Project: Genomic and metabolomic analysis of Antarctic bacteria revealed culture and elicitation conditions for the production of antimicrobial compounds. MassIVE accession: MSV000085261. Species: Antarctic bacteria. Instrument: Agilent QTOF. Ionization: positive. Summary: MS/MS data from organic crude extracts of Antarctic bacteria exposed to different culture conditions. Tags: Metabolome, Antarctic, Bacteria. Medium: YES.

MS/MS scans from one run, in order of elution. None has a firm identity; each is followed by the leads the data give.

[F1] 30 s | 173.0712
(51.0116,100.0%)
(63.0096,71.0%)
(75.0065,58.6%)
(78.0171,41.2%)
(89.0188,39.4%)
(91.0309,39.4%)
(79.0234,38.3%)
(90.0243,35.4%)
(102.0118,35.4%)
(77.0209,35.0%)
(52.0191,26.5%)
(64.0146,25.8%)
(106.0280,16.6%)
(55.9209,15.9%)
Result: Low-mass fragments fit 52.0191 C3H2N+.

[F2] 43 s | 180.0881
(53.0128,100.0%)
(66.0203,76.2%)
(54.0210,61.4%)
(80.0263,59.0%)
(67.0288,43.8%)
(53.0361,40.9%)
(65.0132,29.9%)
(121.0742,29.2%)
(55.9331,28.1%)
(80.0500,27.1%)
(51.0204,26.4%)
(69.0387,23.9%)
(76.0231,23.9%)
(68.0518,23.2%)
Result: Ion C7H10N5O+, likely [M+H]+ of C7H9N5O; structure open. This scan alone may not settle the call.
Assigned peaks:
- m/z 80.0500 C5H6N+
- m/z 67.0288 C3H3N2+
- m/z 65.0132 C3HN2+
- m/z 53.0128 C2HN2+
Possible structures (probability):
- 7-Ethyl-guanine, CC[n+]1c[nH]c2nc(N)[nH]c(=O)c21 as [M+H]+ (0.11)
- CN(C)c1nc2nc[nH]c2c(=O)[nH]1 as [M+H]+ (0.09)
- N2-Ethyl-guanine, CCNc1nc2nc[nH]c2c(=O)[nH]1 as [M+H]+ (0.03)
- 2-amino-9-ethyl-1,7-dihydropurin-9-ium-6-one, CC[n+]1c[nH]c2c(=O)[nH]c(N)nc21 as [M+H]+ (0.03)
- not listed (0.74)

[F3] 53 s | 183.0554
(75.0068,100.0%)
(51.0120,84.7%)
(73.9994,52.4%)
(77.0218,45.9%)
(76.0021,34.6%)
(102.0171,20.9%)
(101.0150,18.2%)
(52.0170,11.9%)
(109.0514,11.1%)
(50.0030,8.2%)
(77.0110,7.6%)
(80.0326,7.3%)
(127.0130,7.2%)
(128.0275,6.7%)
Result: Unassigned.

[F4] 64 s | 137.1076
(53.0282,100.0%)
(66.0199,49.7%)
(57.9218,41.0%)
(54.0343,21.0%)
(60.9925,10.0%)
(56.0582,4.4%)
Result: Tentative composition C8H13N2+. This scan alone may not settle the call. Some main peaks are unassigned, so the spectrum may be mixed.

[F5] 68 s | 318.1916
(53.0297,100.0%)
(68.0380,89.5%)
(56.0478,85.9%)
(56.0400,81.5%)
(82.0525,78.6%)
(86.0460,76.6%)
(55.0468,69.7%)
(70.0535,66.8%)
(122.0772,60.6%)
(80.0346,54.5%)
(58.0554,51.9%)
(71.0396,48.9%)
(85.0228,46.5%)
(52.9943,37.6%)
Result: Low-mass fragments fit 56.0478 C3H6N+.

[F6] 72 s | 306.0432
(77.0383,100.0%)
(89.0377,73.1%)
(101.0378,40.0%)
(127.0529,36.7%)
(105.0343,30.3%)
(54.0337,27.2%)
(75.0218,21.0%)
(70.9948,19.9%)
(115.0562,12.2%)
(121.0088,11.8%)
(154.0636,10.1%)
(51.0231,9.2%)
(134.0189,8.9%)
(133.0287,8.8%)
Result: Candidate ion formulas, none certain: C14H12NO5S+ 0.37. Low-mass fragments fit 54.0337 C3H4N+, 51.0231 C4H3+.

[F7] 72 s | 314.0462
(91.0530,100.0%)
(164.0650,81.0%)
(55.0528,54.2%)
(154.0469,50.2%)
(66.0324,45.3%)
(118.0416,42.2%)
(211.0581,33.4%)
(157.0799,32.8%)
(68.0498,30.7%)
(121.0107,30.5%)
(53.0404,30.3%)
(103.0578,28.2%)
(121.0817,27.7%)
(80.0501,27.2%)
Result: Low-mass fragments fit 80.0501 C5H6N+, 68.0498 C4H6N+, 55.0528 C4H7+.

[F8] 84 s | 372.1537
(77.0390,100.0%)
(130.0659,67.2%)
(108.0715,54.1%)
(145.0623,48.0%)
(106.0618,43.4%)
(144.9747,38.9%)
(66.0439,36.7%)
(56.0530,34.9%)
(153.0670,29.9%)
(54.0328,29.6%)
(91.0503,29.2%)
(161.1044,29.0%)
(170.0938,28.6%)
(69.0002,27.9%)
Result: Low-mass fragments fit 77.0390 C6H5+, 54.0328 C3H4N+.
